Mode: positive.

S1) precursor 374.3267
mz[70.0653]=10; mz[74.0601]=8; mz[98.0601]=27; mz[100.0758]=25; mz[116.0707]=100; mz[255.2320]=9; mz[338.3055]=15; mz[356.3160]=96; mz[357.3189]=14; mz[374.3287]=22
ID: Tentatively the lipid Cer 21:0;O3 (C21H43NO4, [M+H]+). (p = 0.65). RT = 6.2 min.
Annotated peaks: m/z 374.3287 precursor | m/z 356.3160 C21H42NO3+ | m/z 338.3055 C21H40NO2+ | m/z 255.2320 C16H31O2+ | m/z 116.0707 C5H10NO2+ | m/z 100.0758 C5H10NO+ | m/z 98.0601 C5H8NO+ | m/z 74.0601 C3H8NO+ | m/z 70.0653 C4H8N+

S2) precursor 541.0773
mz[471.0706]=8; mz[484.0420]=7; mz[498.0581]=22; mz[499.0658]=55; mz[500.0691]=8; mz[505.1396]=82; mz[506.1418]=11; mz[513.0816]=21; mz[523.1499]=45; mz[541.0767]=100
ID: Likely formula C29H16O11 ([M+H]+, ion C29H17O11+). RT = 6.0 min

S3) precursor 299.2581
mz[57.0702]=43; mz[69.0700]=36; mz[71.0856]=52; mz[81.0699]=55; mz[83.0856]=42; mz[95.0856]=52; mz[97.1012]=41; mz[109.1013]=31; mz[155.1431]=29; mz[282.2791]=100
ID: Likely formula C18H34O3 ([M+H]+, ion C18H35O3+). Class: Fatty Acyls. (p = 0.83). RT = 6.1 min.
Possible structures for C18H34O3 [M+H]+ (probability): 9-Oxooctadecanoic acid, CCCCCCCCCC(=O)CCCCCCCC(=O)O 0.46 | 10-Oxooctadecanoic acid, CCCCCCCCC(=O)CCCCCCCCC(=O)O 0.05 | FA 18:1+1O, CCCCCCCCC1OC1CCCCCCCC(=O)O 0.04 | something else 0.45
Annotated peaks: m/z 155.1431 C10H19O+ | m/z 109.1013 C8H13+ | m/z 97.1012 C7H13+ | m/z 95.0856 C7H11+ | m/z 83.0856 C6H11+ | m/z 81.0699 C6H9+ | m/z 71.0856 C5H11+ | m/z 69.0700 C5H9+ | m/z 57.0702 C4H9+

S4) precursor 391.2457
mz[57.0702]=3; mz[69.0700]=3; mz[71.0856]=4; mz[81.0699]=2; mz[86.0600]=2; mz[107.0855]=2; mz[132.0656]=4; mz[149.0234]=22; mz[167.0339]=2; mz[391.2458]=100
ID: Likely formula C21H36O5 ([M+Na]+, ion C21H36NaO5+). A better scan would help confirm this. (p = 0.88). RT = 6.2 min.
Annotated peaks: m/z 391.2458 precursor | m/z 167.0339 C8H7O4+ | m/z 149.0234 C8H5O3+ | m/z 107.0855 C8H11+ | m/z 81.0699 C6H9+ | m/z 71.0856 C5H11+ | m/z 69.0700 C5H9+ | m/z 57.0702 C4H9+

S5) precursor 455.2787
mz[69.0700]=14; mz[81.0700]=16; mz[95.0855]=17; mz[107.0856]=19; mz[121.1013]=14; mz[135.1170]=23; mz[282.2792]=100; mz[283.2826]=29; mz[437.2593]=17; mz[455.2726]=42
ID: Ion formula probably C28H39O5+. (p = 0.64). RT = 6.1 min.
Annotated peaks: m/z 135.1170 C10H15+ | m/z 107.0856 C8H11+ | m/z 95.0855 C7H11+ | m/z 81.0700 C6H9+ | m/z 69.0700 C5H9+

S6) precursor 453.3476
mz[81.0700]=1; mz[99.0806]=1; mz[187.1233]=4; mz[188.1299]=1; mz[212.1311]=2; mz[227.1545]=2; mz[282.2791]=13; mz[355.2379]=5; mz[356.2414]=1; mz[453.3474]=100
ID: Ion formula probably C29H45N2O2+. (p = 0.51). RT = 6.1 min.
Annotated peaks: m/z 453.3474 precursor | m/z 355.2379 C22H31N2O2+ | m/z 282.2791 C18H36NO+ | m/z 227.1545 C15H19N2+ | m/z 212.1311 C14H16N2+• | m/z 187.1233 C12H15N2+ | m/z 99.0806 C6H11O+ | m/z 81.0700 C6H9+

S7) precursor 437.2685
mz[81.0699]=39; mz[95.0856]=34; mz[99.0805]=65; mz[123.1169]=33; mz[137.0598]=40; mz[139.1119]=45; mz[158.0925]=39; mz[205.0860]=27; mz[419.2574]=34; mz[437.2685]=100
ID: Losses from the precursor: H2O to 419.2574. By mass alone: 158.0925 C6H12N3O2+, 139.1119 C9H15O+, 137.0598 C8H9O2+, 123.1169 C9H15+, 99.0805 C6H11O+, 95.0856 C7H11+, 81.0699 C6H9+. Candidate ion formulas, none certain: C20H41N2O6S+, score 0.14. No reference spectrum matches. RT = 6.2 min

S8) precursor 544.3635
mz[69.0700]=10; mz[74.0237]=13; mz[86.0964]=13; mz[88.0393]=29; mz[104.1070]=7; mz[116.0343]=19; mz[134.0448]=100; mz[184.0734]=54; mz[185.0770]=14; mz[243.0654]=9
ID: Candidate ion formulas, none certain: C32H50NO6+, score 0.82. Assuming C32H50NO6+: peaks explained: 243.0654 C14H11O4+, 69.0700 C5H9+. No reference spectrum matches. RT = 6.3 min

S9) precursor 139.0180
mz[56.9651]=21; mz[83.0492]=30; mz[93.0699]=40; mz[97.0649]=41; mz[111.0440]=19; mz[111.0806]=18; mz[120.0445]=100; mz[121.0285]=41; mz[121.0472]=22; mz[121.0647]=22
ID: Formula: undetermined. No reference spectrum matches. RT = 6.0 min

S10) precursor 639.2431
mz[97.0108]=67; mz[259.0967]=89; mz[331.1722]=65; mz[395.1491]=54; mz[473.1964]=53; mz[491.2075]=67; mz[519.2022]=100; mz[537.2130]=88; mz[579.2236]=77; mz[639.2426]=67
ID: Tentatively CC(=O)OC1(C)C(=O)C2=COC3(C=C2C(=C2C(=O)C(C)(OC(C)=O)C(=O)C4=COC5(CCCC(C)O5)CC42)C1=O)CCCC(C)O3 (C34H38O12, [M+H]+). (p = 0.59). RT = 6.4 min.
Possible structures for C34H38O12 [M+H]+ (probability): CC(=O)OC1(C)C(=O)C2=COC3(C=C2C(=C2C(=O)C(C)(OC(C)=O)C(=O)C4=COC5(CCCC(C)O5)CC42)C1=O)CCCC(C)O3 0.59 | Cochliodone H, CC(=O)OC1(C)C(=O)C2=COC(CCCC(C)O)=CC2=C(C2=C3CC4(CCCC(C)O4)OC=C3C(=O)C(C)(OC(C)=O)C2=O)C1=O 0.04 | something else 0.37
Annotated peaks: m/z 639.2426 precursor | m/z 579.2236 C32H35O10+ | m/z 537.2130 C30H33O9+ | m/z 519.2022 C30H31O8+ | m/z 491.2075 C29H31O7+ | m/z 473.1964 C29H29O6+ | m/z 395.1491 C23H23O6+ | m/z 259.0967 C15H15O4+

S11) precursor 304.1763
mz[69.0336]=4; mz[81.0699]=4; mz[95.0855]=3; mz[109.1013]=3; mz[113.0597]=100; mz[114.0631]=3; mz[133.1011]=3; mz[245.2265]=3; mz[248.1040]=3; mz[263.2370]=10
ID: [M+NH4]+ of C14H22O6, probably C=C(C)C(=O)OCCOCCOCCOC(=O)C(=C)C. Class: Carboxylic acids and derivatives. A better scan would help confirm this. (p = 0.71). RT = 6.1 min.
Possible structures for C14H22O6 [M+NH4]+ (probability): C=C(C)C(=O)OCCOCCOCCOC(=O)C(=C)C 0.71 | something else 0.29
Annotated peaks: m/z 113.0597 C6H9O2+ from *CCOC(=O)C(=C)C | m/z 81.0699 C6H9+

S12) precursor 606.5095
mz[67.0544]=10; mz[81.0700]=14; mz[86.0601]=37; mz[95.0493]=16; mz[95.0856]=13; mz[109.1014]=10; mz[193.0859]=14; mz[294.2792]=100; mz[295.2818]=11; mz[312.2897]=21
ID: Candidate ion formulas, none certain: C37H68NO5+, score 0.84. Assuming C37H68NO5+: fragments: 312.2897 C19H38NO2+, 294.2792 C19H36NO+, 193.0859 C11H13O3+, 109.1014 C8H13+, 95.0856 C7H11+, 95.0493 C6H7O+, 81.0700 C6H9+, 67.0544 C5H7+. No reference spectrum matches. RT = 6.1 min

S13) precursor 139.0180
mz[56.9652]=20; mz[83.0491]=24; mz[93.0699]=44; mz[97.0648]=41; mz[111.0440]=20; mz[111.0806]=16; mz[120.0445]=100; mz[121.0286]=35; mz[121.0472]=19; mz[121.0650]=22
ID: Likely calcium adduct ion: CaC4H7N2O+. A better scan would help confirm this. (p = 0.77). RT = 6.4 min

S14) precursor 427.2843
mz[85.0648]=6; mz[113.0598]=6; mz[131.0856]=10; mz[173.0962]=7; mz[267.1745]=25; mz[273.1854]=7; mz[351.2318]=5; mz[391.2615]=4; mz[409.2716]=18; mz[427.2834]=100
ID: Likely formula C27H38O4 ([M+H]+, ion C27H39O4+). Class: Steroids and steroid derivatives. (p = 0.85). RT = 6.1 min.
Annotated peaks: m/z 427.2834 precursor | m/z 351.2318 C24H31O2+ | m/z 273.1854 C18H25O2+ | m/z 267.1745 C19H23O+ | m/z 173.0962 C12H13O+ | m/z 131.0856 C10H11+ | m/z 113.0598 C6H9O2+ | m/z 85.0648 C5H9O+

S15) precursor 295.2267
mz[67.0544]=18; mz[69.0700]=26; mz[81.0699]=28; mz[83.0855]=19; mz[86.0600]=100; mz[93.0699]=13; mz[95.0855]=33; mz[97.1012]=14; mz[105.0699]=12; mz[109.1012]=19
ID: Ion formula C18H31O3+; adduct and structure open. (p = 1.00). RT = 6.0 min.
Annotated peaks: m/z 109.1012 C8H13+ | m/z 105.0699 C8H9+ | m/z 97.1012 C7H13+ | m/z 95.0855 C7H11+ | m/z 93.0699 C7H9+ | m/z 83.0855 C6H11+ | m/z 81.0699 C6H9+ | m/z 69.0700 C5H9+ | m/z 67.0544 C5H7+

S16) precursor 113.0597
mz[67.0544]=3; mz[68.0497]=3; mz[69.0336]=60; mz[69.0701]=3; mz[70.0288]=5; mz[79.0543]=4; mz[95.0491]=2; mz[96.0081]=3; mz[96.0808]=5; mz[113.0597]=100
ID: Tentatively (Hydroxyethyl)methacrylate, C=C(C)C(=O)OCCO (C6H10O3, [M+H-H2O]+). (p = 0.67). RT = 6.0 min.
Possible structures for C6H10O3 [M+H-H2O]+ (probability): (Hydroxyethyl)methacrylate, C=C(C)C(=O)OCCO 0.67 | something else 0.33
Annotated peaks: m/z 113.0597 precursor | m/z 69.0701 C5H9+ | m/z 69.0336 C4H5O+ | m/z 67.0544 C5H7+

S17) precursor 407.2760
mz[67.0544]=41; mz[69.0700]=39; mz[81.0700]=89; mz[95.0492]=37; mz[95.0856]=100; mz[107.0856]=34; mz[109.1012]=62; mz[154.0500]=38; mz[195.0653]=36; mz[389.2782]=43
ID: By mass alone: 154.0500 C7H8NO3+, 109.1012 C8H13+, 107.0856 C8H11+, 95.0856 C7H11+, 95.0492 C6H7O+, 81.0700 C6H9+, 69.0700 C5H9+, 67.0544 C5H7+. Formula: undetermined. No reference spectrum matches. RT = 6.2 min

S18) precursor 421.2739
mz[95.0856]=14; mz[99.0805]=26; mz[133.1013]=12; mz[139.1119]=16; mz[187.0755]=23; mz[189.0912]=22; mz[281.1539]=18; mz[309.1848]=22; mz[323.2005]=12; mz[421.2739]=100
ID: Ion formula C28H37O3+; adduct and structure open. A better scan would help confirm this. (p = 0.97). RT = 6.4 min.
Annotated peaks: m/z 421.2739 precursor | m/z 323.2005 C22H27O2+ | m/z 309.1848 C21H25O2+ | m/z 281.1539 C19H21O2+ | m/z 189.0912 C12H13O2+ | m/z 187.0755 C12H11O2+ | m/z 139.1119 C9H15O+ | m/z 133.1013 C10H13+ | m/z 99.0805 C6H11O+ | m/z 95.0856 C7H11+

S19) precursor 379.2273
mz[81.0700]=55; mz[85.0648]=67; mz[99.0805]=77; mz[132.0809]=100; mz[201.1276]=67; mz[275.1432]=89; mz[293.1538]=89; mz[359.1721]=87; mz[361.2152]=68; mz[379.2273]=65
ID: Ion formula probably C25H31O3+. (p = 0.86). RT = 6.1 min.
Annotated peaks: m/z 379.2273 precursor | m/z 361.2152 C25H29O2+ | m/z 293.1538 C20H21O2+ | m/z 275.1432 C20H19O+ | m/z 201.1276 C14H17O+ | m/z 99.0805 C6H11O+ | m/z 85.0648 C5H9O+ | m/z 81.0700 C6H9+

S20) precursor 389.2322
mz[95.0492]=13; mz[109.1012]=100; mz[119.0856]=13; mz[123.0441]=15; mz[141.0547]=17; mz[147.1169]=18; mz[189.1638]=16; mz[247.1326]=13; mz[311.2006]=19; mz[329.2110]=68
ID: Likely formula C23H32O5 ([M+H]+, ion C23H33O5+). Class: Prenol lipids. (p = 0.89). RT = 6.3 min.
Possible structures for C23H32O5 [M+H]+ (probability): Tricycloalternarene b, CC(=O)OCC(C)=CCCC(C)C1=CCC2(C)OC3=C(CC12)C(=O)C(O)CC3 0.11 | CC(=O)OC(C)(C)C=CCC(C)C1=CCC2(C)OC3=C(CC12)C(=O)C(O)CC3 (in silico) 0.04 | CC(=O)OCC(C)=CCCC(C)C1=CCC2(C)OC3=C(CC12)C(=O)CCC3O (in silico) 0.04 | something else 0.81
Annotated peaks: m/z 329.2110 C21H29O3+ | m/z 311.2006 C21H27O2+ | m/z 247.1326 C15H19O3+ | m/z 189.1638 C14H21+ | m/z 147.1169 C11H15+ | m/z 141.0547 C7H9O3+ | m/z 123.0441 C7H7O2+ | m/z 119.0856 C9H11+ | m/z 109.1012 C8H13+ | m/z 95.0492 C6H7O+

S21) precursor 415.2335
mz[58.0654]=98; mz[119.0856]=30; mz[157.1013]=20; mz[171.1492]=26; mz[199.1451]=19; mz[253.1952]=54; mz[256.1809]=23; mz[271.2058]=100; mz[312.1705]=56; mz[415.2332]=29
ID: Tentatively Tentoxin, CC(C)CC1NC(=O)C(C)N(C)C(=O)CNC(=O)C(=Cc2ccccc2)N(C)C1=O or a related isomer (C22H30N4O4, [M+H]+). A better scan would help confirm this. (p = 0.65). RT = 6.1 min.
Possible structures for C22H30N4O4 [M+H]+ (probability): Tentoxin, CC(C)CC1NC(=O)C(C)N(C)C(=O)CNC(=O)C(=Cc2ccccc2)N(C)C1=O 0.65 | CC(C)CC1NC(=O)C(=Cc2ccccc2)N(C)C(=O)CNC(=O)C(C)N(C)C1=O 0.03 | CC(C)CC1NC(=O)CNC(=O)C(=Cc2ccccc2)N(C)C(=O)C(C)N(C)C1=O 0.03 | something else 0.29
Annotated peaks: m/z 415.2332 precursor | m/z 312.1705 C18H22N3O2+ | m/z 271.2058 C19H27O+ | m/z 256.1809 C16H22N3+ | m/z 253.1952 C19H25+ | m/z 199.1451 C10H19N2O2+ | m/z 171.1492 C9H19N2O+ | m/z 157.1013 C12H13+ | m/z 119.0856 C9H11+ | m/z 58.0654 C3H8N+

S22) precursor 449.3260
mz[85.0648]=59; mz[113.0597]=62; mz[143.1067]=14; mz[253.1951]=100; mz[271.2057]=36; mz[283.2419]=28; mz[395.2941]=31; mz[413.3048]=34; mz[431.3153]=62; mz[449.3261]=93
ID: Ion formula probably C27H45O5+. (p = 0.59). RT = 6.0 min.
Annotated peaks: m/z 449.3261 precursor | m/z 431.3153 C27H43O4+ | m/z 413.3048 C27H41O3+ | m/z 395.2941 C27H39O2+ | m/z 283.2419 C21H31+ | m/z 271.2057 C19H27O+ | m/z 143.1067 C8H15O2+ | m/z 113.0597 C6H9O2+ | m/z 85.0648 C5H9O+

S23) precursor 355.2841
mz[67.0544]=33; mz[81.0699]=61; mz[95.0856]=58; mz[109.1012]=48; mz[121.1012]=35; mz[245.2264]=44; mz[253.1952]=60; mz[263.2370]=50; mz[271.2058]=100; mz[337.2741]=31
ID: Likely formula C21H38O4 ([M+H]+, ion C21H39O4+). (p = 0.96). RT = 6.3 min.
Annotated peaks: m/z 337.2741 C21H37O3+ | m/z 271.2058 C19H27O+ | m/z 263.2370 C18H31O+ | m/z 253.1952 C19H25+ | m/z 245.2264 C18H29+ | m/z 109.1012 C8H13+ | m/z 95.0856 C7H11+ | m/z 81.0699 C6H9+ | m/z 67.0544 C5H7+

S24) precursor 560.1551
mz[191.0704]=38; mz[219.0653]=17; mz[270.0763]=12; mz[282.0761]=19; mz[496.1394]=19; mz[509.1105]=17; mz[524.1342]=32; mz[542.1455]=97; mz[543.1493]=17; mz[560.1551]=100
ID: Tentatively COc1cc(O)c2c(c1)C1=CC3=Nc4cc(C)c(-c5cc(OC)cc(O)c5C(=O)O)cc4OC3(O)CC1(C)OC2=O or a related isomer (C30H25NO10, [M+H]+). Class: Benzoxazines. (p = 0.52). RT = 6.2 min.
Possible structures for C30H25NO10 [M+H]+ (probability): COc1cc(O)c2c(c1)C1=CC3=Nc4cc(C)c(-c5cc(OC)cc(O)c5C(=O)O)cc4OC3(O)CC1(C)OC2=O 0.41 | something else 0.59
Annotated peaks: m/z 560.1551 precursor | m/z 542.1455 C30H24NO9+ | m/z 524.1342 C30H22NO8+ | m/z 509.1105 C29H19NO8+• | m/z 496.1394 C29H22NO7+ | m/z 282.0761 C16H12NO4+ | m/z 270.0763 C15H12NO4+ | m/z 219.0653 C12H11O4+ | m/z 191.0704 C11H11O3+

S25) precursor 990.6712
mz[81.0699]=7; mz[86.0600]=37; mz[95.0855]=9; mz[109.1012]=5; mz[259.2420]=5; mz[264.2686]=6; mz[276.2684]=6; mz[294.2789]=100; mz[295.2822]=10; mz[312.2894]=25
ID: By mass alone: 109.1012 C8H13+, 95.0855 C7H11+, 86.0600 C4H8NO+, 81.0699 C6H9+. Formula: undetermined. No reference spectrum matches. RT = 6.1 min

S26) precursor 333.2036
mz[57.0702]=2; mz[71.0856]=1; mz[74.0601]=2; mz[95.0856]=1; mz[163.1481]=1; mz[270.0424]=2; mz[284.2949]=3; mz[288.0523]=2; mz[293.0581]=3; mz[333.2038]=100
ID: Ion formula probably C18H30NaO4+. A better scan would help confirm this. RT = 6.4 min

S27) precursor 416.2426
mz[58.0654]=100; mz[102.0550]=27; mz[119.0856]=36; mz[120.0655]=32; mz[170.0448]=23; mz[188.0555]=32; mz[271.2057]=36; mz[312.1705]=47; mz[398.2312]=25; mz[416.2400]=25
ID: Likely formula C24H33NO5 ([M+H]+, ion C24H34NO5+). A better scan would help confirm this. (p = 0.73). RT = 6.1 min.
Annotated peaks: m/z 416.2400 precursor | m/z 271.2057 C19H27O+ | m/z 188.0555 C7H10NO5+ | m/z 170.0448 C7H8NO4+ | m/z 120.0655 C4H10NO3+ | m/z 119.0856 C9H11+ | m/z 102.0550 C4H8NO2+ | m/z 58.0654 C3H8N+

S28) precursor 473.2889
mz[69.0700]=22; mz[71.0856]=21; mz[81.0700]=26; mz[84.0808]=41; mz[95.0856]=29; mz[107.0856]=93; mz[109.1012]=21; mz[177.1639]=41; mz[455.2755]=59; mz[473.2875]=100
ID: By mass alone: 109.1012 C8H13+, 107.0856 C8H11+, 95.0856 C7H11+, 84.0808 C5H10N+, 81.0700 C6H9+, 71.0856 C5H11+, 69.0700 C5H9+. Formula: undetermined. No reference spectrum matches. RT = 6.1 min

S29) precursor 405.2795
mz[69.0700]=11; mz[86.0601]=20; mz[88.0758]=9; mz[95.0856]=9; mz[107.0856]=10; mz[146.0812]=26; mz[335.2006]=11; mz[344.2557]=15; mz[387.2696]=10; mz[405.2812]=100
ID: Ion formula probably C28H37O2+. Possibly formed in the source. (p = 0.83). RT = 6.3 min.
Annotated peaks: m/z 405.2812 precursor | m/z 387.2696 C28H35O+ | m/z 335.2006 C23H27O2+ | m/z 107.0856 C8H11+ | m/z 95.0856 C7H11+ | m/z 69.0700 C5H9+

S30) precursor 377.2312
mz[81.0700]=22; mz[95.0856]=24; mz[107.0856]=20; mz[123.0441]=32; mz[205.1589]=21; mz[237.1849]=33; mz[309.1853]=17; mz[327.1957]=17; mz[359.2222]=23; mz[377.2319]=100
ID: Likely formula C22H32O5 ([M+H]+, ion C22H33O5+). Class: Prenol lipids. (p = 0.87). RT = 6.2 min.
Annotated peaks: m/z 377.2319 precursor | m/z 359.2222 C22H31O4+ | m/z 327.1957 C21H27O3+ | m/z 309.1853 C21H25O2+ | m/z 237.1849 C15H25O2+ | m/z 205.1589 C14H21O+ | m/z 123.0441 C7H7O2+ | m/z 107.0856 C8H11+ | m/z 95.0856 C7H11+ | m/z 81.0700 C6H9+

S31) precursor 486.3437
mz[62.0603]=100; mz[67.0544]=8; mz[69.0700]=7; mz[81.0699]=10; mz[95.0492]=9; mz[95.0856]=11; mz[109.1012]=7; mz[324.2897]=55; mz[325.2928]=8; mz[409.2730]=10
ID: Ion formula probably C26H48NO7+. (p = 0.51). RT = 6.2 min.
Possible structures for C26H47NO7 [M+H]+ (probability): CCCCCC=CCC=CCCCCCCCC(=O)NCCOC1OC(CO)C(O)C(O)C1O (in silico) 0.07 | CCCCCC=CCC=CCCCCCCCC(=O)N(CCO)C1OC(CO)C(O)C(O)C1O (in silico) 0.05 | something else 0.88
Annotated peaks: m/z 324.2897 C20H38NO2+ | m/z 109.1012 C8H13+ | m/z 95.0856 C7H11+ | m/z 95.0492 C6H7O+ | m/z 81.0699 C6H9+ | m/z 69.0700 C5H9+ | m/z 67.0544 C5H7+ | m/z 62.0603 C2H8NO+

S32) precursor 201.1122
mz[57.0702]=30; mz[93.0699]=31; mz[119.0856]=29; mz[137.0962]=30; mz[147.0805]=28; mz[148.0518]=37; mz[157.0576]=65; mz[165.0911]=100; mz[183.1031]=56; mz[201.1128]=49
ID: Likely formula C10H16O4 ([M+H]+, ion C10H17O4+). (p = 0.80). RT = 6.0 min.
Annotated peaks: m/z 201.1128 precursor | m/z 165.0911 C10H13O2+ | m/z 147.0805 C10H11O+ | m/z 137.0962 C9H13O+ | m/z 119.0856 C9H11+ | m/z 93.0699 C7H9+ | m/z 57.0702 C4H9+

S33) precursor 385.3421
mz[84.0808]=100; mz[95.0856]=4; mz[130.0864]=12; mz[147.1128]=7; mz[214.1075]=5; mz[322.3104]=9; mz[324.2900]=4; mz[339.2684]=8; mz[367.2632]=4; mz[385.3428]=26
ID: Likely formula C22H44N2O3 ([M+H]+, ion C22H45N2O3+). Class: Carboxylic acids and derivatives. (p = 0.94). RT = 6.4 min.
Possible structures for C22H44N2O3 [M+H]+ (probability): 2-amino-6-(hexadecanoylamino)hexanoic acid, CCCCCCCCCCCCCCCC(=O)NCCCCC(N)C(=O)O 0.18 | Lys-C16:0, CCCCCCCCCCCCCCCC(=O)NC(CCCCN)C(=O)O 0.12 | something else 0.70
Annotated peaks: m/z 385.3428 precursor | m/z 322.3104 C21H40NO+ | m/z 147.1128 C6H15N2O2+ | m/z 130.0864 C6H12NO2+ | m/z 95.0856 C7H11+ | m/z 84.0808 C5H10N+

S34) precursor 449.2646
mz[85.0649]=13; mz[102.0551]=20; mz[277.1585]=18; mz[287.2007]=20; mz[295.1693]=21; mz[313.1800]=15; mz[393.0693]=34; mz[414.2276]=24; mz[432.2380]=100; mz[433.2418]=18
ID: Ion formula probably C24H37N2O6+. (p = 0.65). RT = 6.2 min.
Annotated peaks: m/z 432.2380 C24H34NO6+ | m/z 414.2276 C24H32NO5+ | m/z 313.1800 C20H25O3+ | m/z 287.2007 C19H27O2+ | m/z 102.0551 C4H8NO2+ | m/z 85.0649 C5H9O+

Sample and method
Sample origin: Alternaria
Instrument: Q Exactive
Preparation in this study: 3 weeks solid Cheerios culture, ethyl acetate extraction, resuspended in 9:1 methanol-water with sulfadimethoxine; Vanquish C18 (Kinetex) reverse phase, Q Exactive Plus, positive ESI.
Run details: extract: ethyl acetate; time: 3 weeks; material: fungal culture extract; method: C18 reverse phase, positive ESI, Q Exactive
Dataset: Chemical and Genetic Fungal Diversity
Tags: LCMS, ALTERNARIA
Accession: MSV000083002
